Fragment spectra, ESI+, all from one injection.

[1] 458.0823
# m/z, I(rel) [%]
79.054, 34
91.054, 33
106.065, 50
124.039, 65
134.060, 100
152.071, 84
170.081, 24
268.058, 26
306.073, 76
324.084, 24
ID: Ranked ion formulas (unconfirmed): C20H16N3O10+ 0.33; C16H22NNaO11P+ 0.18. Small ions: 170.081 C8H12NO3+, 152.071 C8H10NO2+, 124.039 C6H6NO2+, 106.065 C7H8N+, 91.054 C7H7+, 79.054 C6H7+. RT = 256 s

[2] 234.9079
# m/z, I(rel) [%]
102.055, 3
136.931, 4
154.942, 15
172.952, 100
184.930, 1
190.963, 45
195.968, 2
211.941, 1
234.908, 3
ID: Likely inorganic or metal-containing ion. RT = 270 s

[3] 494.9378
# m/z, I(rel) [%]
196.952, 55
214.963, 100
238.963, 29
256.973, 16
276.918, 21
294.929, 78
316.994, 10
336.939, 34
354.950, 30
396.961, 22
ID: Likely inorganic or metal-containing ion. RT = 275 s

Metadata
Organism: Ampelomyces
Mass spectrometer: Q Exactive
Method: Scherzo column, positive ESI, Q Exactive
Extract: methanol-water (1:1)
Time: 24 h
Material: fungal Mycelia
Title: Tomato Endophyte Positive Mode
